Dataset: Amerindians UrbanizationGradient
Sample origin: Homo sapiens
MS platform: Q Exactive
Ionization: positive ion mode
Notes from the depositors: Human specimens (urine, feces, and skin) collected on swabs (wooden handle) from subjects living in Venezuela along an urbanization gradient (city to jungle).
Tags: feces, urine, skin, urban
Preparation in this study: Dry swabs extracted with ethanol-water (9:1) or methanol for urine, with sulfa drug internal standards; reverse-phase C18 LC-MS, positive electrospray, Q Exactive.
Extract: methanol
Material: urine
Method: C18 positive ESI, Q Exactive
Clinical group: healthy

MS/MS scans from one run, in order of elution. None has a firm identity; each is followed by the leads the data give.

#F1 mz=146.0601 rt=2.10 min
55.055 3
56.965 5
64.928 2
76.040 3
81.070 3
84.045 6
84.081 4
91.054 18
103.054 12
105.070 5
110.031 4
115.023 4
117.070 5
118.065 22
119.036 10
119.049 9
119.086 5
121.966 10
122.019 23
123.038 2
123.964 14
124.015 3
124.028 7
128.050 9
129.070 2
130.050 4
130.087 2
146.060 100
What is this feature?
Composition C9H8NO+; not identified further.

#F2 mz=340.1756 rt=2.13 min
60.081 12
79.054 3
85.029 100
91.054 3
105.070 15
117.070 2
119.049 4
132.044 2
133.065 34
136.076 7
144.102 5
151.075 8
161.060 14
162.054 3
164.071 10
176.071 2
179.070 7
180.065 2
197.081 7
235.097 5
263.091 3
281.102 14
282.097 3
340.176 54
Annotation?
Tentatively the lipid CAR 10:4;O2 (C17H25NO6, [M+H]+). Estimated probability 0.53.
Peaks: 60.081: C3H10N+; 85.029: C4H5O2+; 105.070: C8H9+; 133.065: C9H9O+; 136.076: C8H10NO+; 144.102: C7H14NO2+ (C10H12O4 lost); 151.075: C9H11O2+ (C8H15NO4 lost); 161.060: C10H9O2+ (C7H17NO4 lost); 164.071: C9H10NO2+ (C8H16O4 lost); 179.070: C10H11O3+ (C7H15NO3 lost); 197.081: C10H13O4+ (C7H13NO2 lost); 235.097: C13H15O4+ (C4H11NO2 lost); 281.102: C14H17O6+ (C3H9N lost); 340.176: precursor

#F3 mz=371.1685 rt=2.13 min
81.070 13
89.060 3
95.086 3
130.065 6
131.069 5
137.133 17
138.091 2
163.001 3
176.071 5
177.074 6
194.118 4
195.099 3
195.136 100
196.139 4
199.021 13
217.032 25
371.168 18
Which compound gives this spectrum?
Ion formula probably C16H28NaO8+. Estimated probability 0.71.
Peaks: 81.070: C6H9+; 137.133: C10H17+; 195.136: C10H20NaO2+ (C6H8O6 lost); 199.021: C6H8NaO6+ (C10H20O2 lost); 217.032: C6H10NaO7+ (C10H18O lost); 371.168: precursor

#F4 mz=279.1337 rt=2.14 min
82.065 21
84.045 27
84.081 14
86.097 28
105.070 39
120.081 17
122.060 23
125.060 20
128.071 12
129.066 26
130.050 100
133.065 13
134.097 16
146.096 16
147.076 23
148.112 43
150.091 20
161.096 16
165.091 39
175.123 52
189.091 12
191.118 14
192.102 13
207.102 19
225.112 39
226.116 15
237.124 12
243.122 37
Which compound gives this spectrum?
Likely formula C14H18N2O4 ([M+H]+, ion C14H19N2O4+). Class: Carboxylic acids and derivatives. This scan alone may not settle the call. Estimated probability 0.88.
Peaks: 82.065: C5H8N+ (C9H11NO4 lost); 84.045: C4H6NO+ (C10H13NO3 lost); 84.081: C5H10N+ (C9H9NO4 lost); 86.097: C5H12N+ (C9H7NO4 lost); 105.070: C8H9+ (C6H10N2O4 lost); 120.081: C8H10N+ (C6H9NO4 lost); 122.060: C7H8NO+ (C7H11NO3 lost); 125.060: C7H9O2+ (C7H10N2O2 lost); 128.071: C6H10NO2+ (C8H9NO2 lost); 129.066: C5H9N2O2+ (C9H10O2 lost); 130.050: C5H8NO3+ (C9H11NO lost); 133.065: C9H9O+ (C5H10N2O3 lost); 134.097: C9H12N+ (C5H7NO4 lost); 146.096: C10H12N+ (C4H7NO4 lost); 147.076: C5H11N2O3+ (C9H8O lost); 148.112: C10H14N+ (C4H5NO4 lost); 150.091: C9H12NO+ (C5H7NO3 lost); 161.096: C11H13O+ (C3H6N2O3 lost); 165.091: C10H13O2+ (C4H6N2O2 lost); 175.123: C11H15N2+ (C3H4O4 lost); 189.091: C12H13O2+ (C2H6N2O2 lost); 191.118: C11H15N2O+ (C3H4O3 lost); 192.102: C11H14NO2+ (C3H5NO2 lost); 207.102: C12H15O3+ (C2H4N2O lost); 225.112: C12H17O4+ (C2H2N2 lost); 237.124: C12H17N2O3+ (C2H2O lost)

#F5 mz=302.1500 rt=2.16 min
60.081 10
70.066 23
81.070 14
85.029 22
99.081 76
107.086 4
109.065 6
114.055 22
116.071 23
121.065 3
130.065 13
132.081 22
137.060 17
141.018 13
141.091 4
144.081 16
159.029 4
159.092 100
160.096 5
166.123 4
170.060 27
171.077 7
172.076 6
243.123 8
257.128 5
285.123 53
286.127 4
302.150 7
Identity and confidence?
Likely trp-pro, NC(Cc1c[nH]c2ccccc12)C(=O)N1CCCC1C(=O)O or a close isomer (C16H19N3O3, [M+H]+). Class: Carboxylic acids and derivatives. Estimated probability 0.88.
Ranked candidates for C16H19N3O3 [M+H]+: trp-pro, NC(Cc1c[nH]c2ccccc12)C(=O)N1CCCC1C(=O)O: 88%; none of these: 12%
Peaks: 60.081: C3H10N+; 70.066: C4H8N+; 81.070: C6H9+; 85.029: C4H5O2+; 99.081: C6H11O+; 107.086: C8H11+ (C8H9N3O3 lost); 109.065: C7H9O+ (C9H11N3O2 lost); 114.055: C5H8NO2+ (C11H12N2O lost); 116.071: C5H10NO2+ (C11H10N2O lost); 130.065: C9H8N+ (C7H12N2O3 lost); 132.081: C9H10N+ (C7H10N2O3 lost); 137.060: C8H9O2+ (C8H11N3O lost); 144.081: C10H10N+ (C6H10N2O3 lost); 159.092: C10H11N2+ (C6H9NO3 lost); 170.060: C11H8NO+ (C5H12N2O2 lost); 171.077: C7H11N2O3+ (C9H9N lost); 172.076: C11H10NO+ (C5H10N2O2 lost); 257.128: C15H17N2O2+ (CH3NO lost); 285.123: C16H17N2O3+ (NH3 lost); 302.150: precursor

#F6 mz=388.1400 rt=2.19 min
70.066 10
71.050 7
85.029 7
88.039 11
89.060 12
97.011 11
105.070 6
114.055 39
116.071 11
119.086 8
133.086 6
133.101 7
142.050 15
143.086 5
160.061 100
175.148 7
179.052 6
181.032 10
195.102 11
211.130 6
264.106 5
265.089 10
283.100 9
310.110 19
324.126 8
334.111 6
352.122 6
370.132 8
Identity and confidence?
Likely formula C17H25NO7S ([M+H]+, ion C17H26NO7S+). Class: Carboxylic acids and derivatives. Estimated probability 0.88.
Peaks: 70.066: C4H8N+; 71.050: C4H7O+; 85.029: C4H5O2+; 88.039: C3H6NO2+; 89.060: C4H9O2+; 97.011: C5H5S+; 105.070: C8H9+; 114.055: C5H8NO2+; 116.071: C5H10NO2+; 119.086: C9H11+; 133.086: C6H13O3+; 133.101: C10H13+; 142.050: C6H8NO3+; 143.086: C11H11+; 160.061: C6H10NO4+; 175.148: C13H19+; 179.052: C10H11OS+; 181.032: C9H9O2S+; 195.102: C11H15O3+ (C6H11NO4S lost); 264.106: C14H18NO2S+ (C3H8O5 lost); 265.089: C14H17O3S+ (C3H9NO4 lost); 283.100: C14H19O4S+ (C3H7NO3 lost); 310.110: C15H20NO4S+ (C2H6O3 lost); 324.126: C16H22NO4S+ (CH2O2 + H2O lost); 334.111: C17H20NO4S+ (3 H2O lost); 352.122: C17H22NO5S+ (2 H2O lost); 370.132: C17H24NO6S+ (H2O lost)

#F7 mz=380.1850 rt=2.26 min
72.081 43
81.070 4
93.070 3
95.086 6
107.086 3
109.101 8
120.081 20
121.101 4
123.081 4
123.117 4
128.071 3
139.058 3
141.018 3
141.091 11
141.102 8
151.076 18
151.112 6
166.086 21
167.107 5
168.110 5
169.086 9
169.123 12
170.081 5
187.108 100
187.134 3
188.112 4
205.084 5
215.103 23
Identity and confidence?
Candidate ion formulas, none certain: C15H30N3O6S+ (score 0.20, explains 90%). By mass alone: 169.123 C10H17O2+, 141.102 C7H13N2O+, 141.091 C8H13O2+, 120.081 C8H10N+, 109.101 C8H13+, 95.086 C7H11+, 72.081 C4H10N+. Commonly read as 120.081 (phenylalanine immonium), though other structures fit.

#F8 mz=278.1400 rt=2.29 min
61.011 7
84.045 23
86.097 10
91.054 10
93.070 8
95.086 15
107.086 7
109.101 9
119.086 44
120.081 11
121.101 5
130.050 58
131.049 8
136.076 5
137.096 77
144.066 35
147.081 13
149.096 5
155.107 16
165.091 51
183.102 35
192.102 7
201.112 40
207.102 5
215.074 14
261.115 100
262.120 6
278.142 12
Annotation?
Ion formula probably C12H24NO4S+. Estimated probability 0.74.
Peaks: 61.011: C2H5S+; 84.045: C4H6NO+ (C8H18O3S lost); 86.097: C5H12N+ (C7H12O4S lost); 91.054: C7H7+ (C5H17NO4S lost); 93.070: C7H9+ (C5H15NO4S lost); 95.086: C7H11+ (C5H13NO4S lost); 107.086: C8H11+ (C4H13NO4S lost); 109.101: C8H13+ (C4H11NO4S lost); 119.086: C9H11+ (C3H13NO4S lost); 120.081: C8H10N+ (C4H14O4S lost); 121.101: C9H13+ (C3H11NO4S lost); 130.050: C5H8NO3+ (C7H16OS lost); 131.049: C9H7O+ (C3H17NO3S lost); 136.076: C8H10NO+ (C4H14O3S lost); 137.096: C9H13O+ (C3H11NO3S lost); 144.066: C6H10NO3+ (C6H14OS lost); 147.081: C10H11O+ (C2H13NO3S lost); 149.096: C10H13O+ (C2H11NO3S lost); 155.107: C9H15O2+ (C3H9NO2S lost); 165.091: C10H13O2+ (C2H11NO2S lost); 183.102: C10H15O3+ (C2H9NOS lost); 192.102: C11H14NO2+ (CH10O2S lost); 201.112: C10H17O4+ (C2H7NS lost); 215.074: C10H15O3S+ (C2H9NO lost); 261.115: C12H21O4S+ (NH3 lost); 278.142: precursor

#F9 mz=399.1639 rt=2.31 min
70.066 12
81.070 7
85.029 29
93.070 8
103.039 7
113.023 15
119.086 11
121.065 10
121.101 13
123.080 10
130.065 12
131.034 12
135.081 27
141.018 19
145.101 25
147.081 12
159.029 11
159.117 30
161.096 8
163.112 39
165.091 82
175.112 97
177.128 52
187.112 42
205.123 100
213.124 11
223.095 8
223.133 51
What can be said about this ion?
Neutral losses: C6H8O6 to 223.133. By mass alone: 163.112 C11H15O+, 159.117 C12H15+, 145.101 C11H13+, 135.081 C9H11O+, 130.065 C9H8N+, 123.080 C8H11O+, 121.101 C9H13+, 121.065 C8H9O+, 119.086 C9H11+, 113.023 C5H5O3+, 103.039 C4H7O3+, 93.070 C7H9+, 85.029 C4H5O2+, 81.070 C6H9+, 70.066 C4H8N+.

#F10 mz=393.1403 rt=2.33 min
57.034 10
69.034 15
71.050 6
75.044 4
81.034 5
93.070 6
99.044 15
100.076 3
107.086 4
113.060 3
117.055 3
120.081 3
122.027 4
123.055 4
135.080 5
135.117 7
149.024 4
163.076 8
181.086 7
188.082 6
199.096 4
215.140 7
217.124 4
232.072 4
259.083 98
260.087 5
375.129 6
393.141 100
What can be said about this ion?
Likely formula C17H20N4O7 ([M+H]+, ion C17H21N4O7+). Class: Pteridines and derivatives. Estimated probability 0.79.
Ranked candidates for C17H20N4O7 [M+H]+: Cc1cc2nc3c(=O)[nH]c(=O)nc-3n(CC(O)C(O)C(O)CO)c2cc1CO: 6%; Riboflavol, Cc1cc2nc3c(=O)n(O)c(=O)nc-3n(CC(O)C(O)C(O)CO)c2cc1C: 5%; Cc1cc2c(nc3c(=O)[nH]c(=O)nc-3n2CC(O)C(O)C(O)CO)c(O)c1C (in silico): 3%; none of these: 86%
Peaks: 57.034: C3H5O+; 69.034: C4H5O+; 71.050: C4H7O+; 75.044: C3H7O2+; 81.034: C5H5O+; 93.070: C7H9+; 99.044: C5H7O2+; 107.086: C8H11+; 135.080: C9H11O+; 135.117: C10H15+; 163.076: C10H11O2+; 181.086: C10H13O3+; 188.082: C10H10N3O+; 232.072: C11H10N3O3+ (C6H11NO4 lost); 375.129: C17H19N4O6+ (H2O lost); 393.141: precursor

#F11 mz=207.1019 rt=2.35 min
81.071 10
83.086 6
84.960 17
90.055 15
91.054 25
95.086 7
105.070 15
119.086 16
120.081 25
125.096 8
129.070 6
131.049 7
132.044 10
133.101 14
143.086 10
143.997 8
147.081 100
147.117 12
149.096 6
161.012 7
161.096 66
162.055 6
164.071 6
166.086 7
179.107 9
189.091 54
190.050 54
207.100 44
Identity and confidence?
Neutral losses: H2O to 189.091, CH2O2 to 161.096, C2H4O2 to 147.081, C2H2O3 to 133.101. By mass alone: 149.096 C10H13O+, 147.117 C11H15+, 143.086 C11H11+, 133.101 C10H13+, 129.070 C10H9+, 125.096 C8H13O+, 119.086 C9H11+, 105.070 C8H9+, 95.086 C7H11+, 91.054 C7H7+, 83.086 C6H11+. Commonly read as 91.054 (benzyl or tropylium), though other structures fit.

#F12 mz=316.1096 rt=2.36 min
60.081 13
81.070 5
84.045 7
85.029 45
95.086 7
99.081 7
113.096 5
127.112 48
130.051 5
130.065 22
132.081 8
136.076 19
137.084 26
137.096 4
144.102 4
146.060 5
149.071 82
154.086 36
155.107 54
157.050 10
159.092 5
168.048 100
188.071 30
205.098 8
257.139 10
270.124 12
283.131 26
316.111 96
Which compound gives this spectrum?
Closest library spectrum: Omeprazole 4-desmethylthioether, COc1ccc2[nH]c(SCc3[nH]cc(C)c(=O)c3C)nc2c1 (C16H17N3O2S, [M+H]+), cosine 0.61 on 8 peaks; too weak to name it. By mass alone: 159.092 C10H11N2+, 136.076 C8H10NO+, 132.081 C9H10N+, 130.065 C9H8N+, 99.081 C6H11O+, 95.086 C7H11+, 85.029 C4H5O2+, 84.045 C4H6NO+, 60.081 C3H10N+. Commonly read as 136.076 (tyrosine immonium), 130.065 (indole methylene), 85.029 (the acylcarnitine marker), though other structures fit.

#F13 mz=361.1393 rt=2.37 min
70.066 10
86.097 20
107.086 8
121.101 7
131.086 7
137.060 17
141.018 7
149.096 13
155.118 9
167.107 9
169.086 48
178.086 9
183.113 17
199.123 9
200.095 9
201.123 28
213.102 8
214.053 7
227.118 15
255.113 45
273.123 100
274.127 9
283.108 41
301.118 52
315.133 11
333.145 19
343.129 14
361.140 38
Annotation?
Likely formula C18H20N2O6 ([M+H]+, ion C18H21N2O6+). This scan alone may not settle the call. Estimated probability 0.88.
Ranked candidates for C18H20N2O6 [M+H]+: CC1=C(CCC(=O)O)C(=Cc2[nH]c(C=O)c(C)c2CCC(=O)O)NC1=O (in silico): 8%; Cc1c(-c2[nH]c(C=O)c(CCC(=O)O)c2C)[nH]c(C=O)c1CCC(=O)O (in silico): 3%; Cc1c(C=O)[nH]c(-c2[nH]c(C=O)c(C)c2CCC(=O)O)c1CCC(=O)O (in silico): 3%; none of these: 86%
Peaks: 70.066: C4H8N+; 86.097: C5H12N+; 107.086: C8H11+; 121.101: C9H13+; 131.086: C10H11+; 137.060: C8H9O2+; 141.018: C6H5O4+; 149.096: C10H13O+; 155.118: C8H15N2O+; 167.107: C10H15O2+ (C8H6N2O4 lost); 169.086: C9H13O3+ (C9H8N2O3 lost); 178.086: C10H12NO2+ (C8H9NO4 lost); 183.113: C9H15N2O2+ (C9H6O4 lost); 199.123: C13H15N2+ (C5H6O6 lost); 213.102: C13H13N2O+ (C5H8O5 lost); 227.118: C14H15N2O+ (C4H6O5 lost); 255.113: C15H15N2O2+ (C3H6O4 lost); 273.123: C15H17N2O3+ (C3H4O3 lost); 283.108: C16H15N2O3+ (C2H6O3 lost); 301.118: C16H17N2O4+ (C2H4O2 lost); 315.133: C17H19N2O4+ (CH2O2 lost); 333.145: C17H21N2O5+ (CO lost); 343.129: C18H19N2O5+ (H2O lost); 361.140: precursor

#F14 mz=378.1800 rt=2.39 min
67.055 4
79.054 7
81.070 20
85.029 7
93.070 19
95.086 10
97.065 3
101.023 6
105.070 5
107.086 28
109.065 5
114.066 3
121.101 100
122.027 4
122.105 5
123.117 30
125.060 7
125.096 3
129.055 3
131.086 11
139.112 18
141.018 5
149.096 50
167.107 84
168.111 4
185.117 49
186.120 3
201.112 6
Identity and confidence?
By mass alone: 149.096 C10H13O+, 139.112 C9H15O+, 131.086 C10H11+, 125.060 C7H9O2+, 123.117 C9H15+, 121.101 C9H13+, 107.086 C8H11+, 105.070 C8H9+, 101.023 C4H5O3+, 95.086 C7H11+, 93.070 C7H9+, 85.029 C4H5O2+, 81.070 C6H9+, 79.054 C6H7+.

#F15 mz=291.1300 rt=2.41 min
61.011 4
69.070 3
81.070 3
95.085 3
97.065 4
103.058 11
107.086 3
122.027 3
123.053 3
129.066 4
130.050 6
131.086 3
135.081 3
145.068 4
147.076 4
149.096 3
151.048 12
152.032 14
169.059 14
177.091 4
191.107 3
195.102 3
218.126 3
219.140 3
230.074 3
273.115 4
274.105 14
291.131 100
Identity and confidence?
Likely formula C13H20N2O4 ([M+Na]+, ion C13H20N2NaO4+). Estimated probability 0.81.
Peaks: 69.070: C5H9+; 81.070: C6H9+; 95.085: C7H11+ (C6H9N2NaO4 lost); 97.065: C6H9O+ (C7H11N2NaO3 lost); 107.086: C8H11+ (C5H9N2NaO4 lost); 123.053: C4H8N2NaO+ (C9H12O3 lost); 129.066: C5H9N2O2+ (C8H11NaO2 lost); 130.050: C5H8NO3+ (C8H12NNaO lost); 131.086: C10H11+ (C3H9N2NaO4 lost); 135.081: C9H11O+ (C4H9N2NaO3 lost); 147.076: C5H11N2O3+ (C8H9NaO lost); 149.096: C10H13O+ (C3H7N2NaO3 lost); 151.048: C5H8N2NaO2+ (C8H12O2 lost); 152.032: C5H7NNaO3+ (C8H13NO lost); 169.059: C5H10N2NaO3+ (C8H10O lost); 177.091: C11H13O2+ (C2H7N2NaO2 lost); 191.107: C12H15O2+ (CH5N2NaO2 lost); 195.102: C11H15O3+ (C2H5N2NaO lost); 274.105: C13H17NNaO4+ (NH3 lost); 291.131: precursor

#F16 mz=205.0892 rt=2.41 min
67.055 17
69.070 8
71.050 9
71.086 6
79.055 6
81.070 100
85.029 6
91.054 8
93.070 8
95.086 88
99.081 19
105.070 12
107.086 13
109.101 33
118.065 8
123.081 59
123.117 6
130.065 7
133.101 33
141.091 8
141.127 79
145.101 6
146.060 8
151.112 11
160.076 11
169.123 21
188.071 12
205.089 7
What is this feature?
Ion formula probably C9H17O3S+. Estimated probability 0.78.
Ranked candidates for C9H16O3S [M+H]+: C[S+]([O-])CCCCC1CCC(=O)O1 (in silico): 10%; none of these: 90%
Peaks: 67.055: C5H7+ (C4H10O3S lost); 69.070: C5H9+ (C4H8O3S lost); 71.050: C4H7O+ (C5H10O2S lost); 71.086: C5H11+ (C4H6O3S lost); 79.055: C6H7+ (C3H10O3S lost); 81.070: C6H9+ (C3H8O3S lost); 85.029: C4H5O2+ (C5H12OS lost); 91.054: C7H7+ (C2H10O3S lost); 93.070: C7H9+ (C2H8O3S lost); 95.086: C7H11+ (C2H6O3S lost); 99.081: C6H11O+ (C3H6O2S lost); 105.070: C8H9+ (CH8O3S lost); 107.086: C8H11+ (CH6O3S lost); 109.101: C8H13+ (CH4O3S lost); 123.081: C8H11O+ (CH6O2S lost); 123.117: C9H15+ (H2O3S lost); 141.091: C8H13O2+ (CH4OS lost); 141.127: C9H17O+ (O2S lost); 205.089: precursor

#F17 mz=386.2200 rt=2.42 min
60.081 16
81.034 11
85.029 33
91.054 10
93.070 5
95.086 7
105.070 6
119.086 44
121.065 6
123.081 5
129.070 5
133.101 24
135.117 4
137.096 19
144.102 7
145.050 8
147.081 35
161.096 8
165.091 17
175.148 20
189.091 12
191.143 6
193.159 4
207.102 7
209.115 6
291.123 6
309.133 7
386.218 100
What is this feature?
Likely formula C19H31NO7 ([M+H]+, ion C19H32NO7+). Class: Fatty Acyls. Estimated probability 0.90.
Peaks: 60.081: C3H10N+; 81.034: C5H5O+; 85.029: C4H5O2+; 91.054: C7H7+; 93.070: C7H9+; 95.086: C7H11+; 105.070: C8H9+; 119.086: C9H11+; 121.065: C8H9O+; 123.081: C8H11O+; 129.070: C10H9+; 133.101: C10H13+; 135.117: C10H15+; 137.096: C9H13O+; 144.102: C7H14NO2+; 145.050: C6H9O4+; 147.081: C10H11O+; 161.096: C11H13O+; 165.091: C10H13O2+; 175.148: C13H19+; 189.091: C12H13O2+ (C7H19NO5 lost); 191.143: C13H19O+ (C6H13NO6 lost); 193.159: C13H21O+ (C6H11NO6 lost); 207.102: C12H15O3+ (C7H17NO4 lost); 291.123: C16H19O5+ (C3H13NO2 lost); 309.133: C16H21O6+ (C3H11NO lost); 386.218: precursor

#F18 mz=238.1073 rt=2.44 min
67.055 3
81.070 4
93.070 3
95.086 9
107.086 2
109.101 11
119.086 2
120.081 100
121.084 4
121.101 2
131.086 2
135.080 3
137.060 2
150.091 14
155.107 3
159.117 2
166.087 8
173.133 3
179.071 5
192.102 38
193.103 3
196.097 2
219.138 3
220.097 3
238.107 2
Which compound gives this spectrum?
Likely formula C12H15NO4 ([M+H]+, ion C12H16NO4+). Class: Carboxylic acids and derivatives. Estimated probability 0.98.
Ranked candidates for C12H15NO4 [M+H]+: N-lactoyl-phenylalanine, CC(O)C(=O)NC(Cc1ccccc1)C(=O)O: 21%; none of these: 79%
Peaks: 81.070: C6H9+ (C6H7NO4 lost); 95.086: C7H11+ (C5H5NO4 lost); 109.101: C8H13+ (C4H3NO4 lost); 120.081: C8H10N+ (C4H6O4 lost); 150.091: C9H12NO+ (C3H4O3 lost); 166.087: C9H12NO2+ (C3H4O2 lost); 179.071: C10H11O3+ (C2H5NO lost); 192.102: C11H14NO2+ (CH2O2 lost); 238.107: precursor

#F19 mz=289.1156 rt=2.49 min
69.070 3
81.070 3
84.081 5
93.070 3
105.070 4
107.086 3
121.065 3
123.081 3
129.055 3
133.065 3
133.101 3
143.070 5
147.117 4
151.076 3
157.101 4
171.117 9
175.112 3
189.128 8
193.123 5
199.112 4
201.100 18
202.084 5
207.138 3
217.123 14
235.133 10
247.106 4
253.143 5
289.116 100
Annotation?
Ion formula probably C13H18N2NaO4+. Another ion of the same compound would help confirm this. Estimated probability 0.87.
Peaks: 69.070: C5H9+; 81.070: C6H9+; 84.081: C5H10N+; 93.070: C7H9+ (C6H9N2NaO4 lost); 105.070: C8H9+ (C5H9N2NaO4 lost); 107.086: C8H11+ (C5H7N2NaO4 lost); 121.065: C8H9O+ (C5H9N2NaO3 lost); 123.081: C8H11O+ (C5H7N2NaO3 lost); 129.055: C6H9O3+ (C7H9N2NaO lost); 133.065: C9H9O+ (C4H9N2NaO3 lost); 133.101: C10H13+ (C3H5N2NaO4 lost); 143.070: C7H11O3+ (C6H7N2NaO lost); 147.117: C11H15+ (C2H3N2NaO4 lost); 151.076: C9H11O2+ (C4H7N2NaO2 lost); 157.101: C12H13+ (CH5N2NaO4 lost); 175.112: C12H15O+ (CH3N2NaO3 lost); 193.123: C12H17O2+ (CHN2NaO2 lost); 201.100: C10H14N2NaO+ (C3H4O3 lost); 202.084: C10H13NNaO2+ (C3H5NO2 lost); 247.106: C11H16N2NaO3+ (C2H2O lost); 289.116: precursor
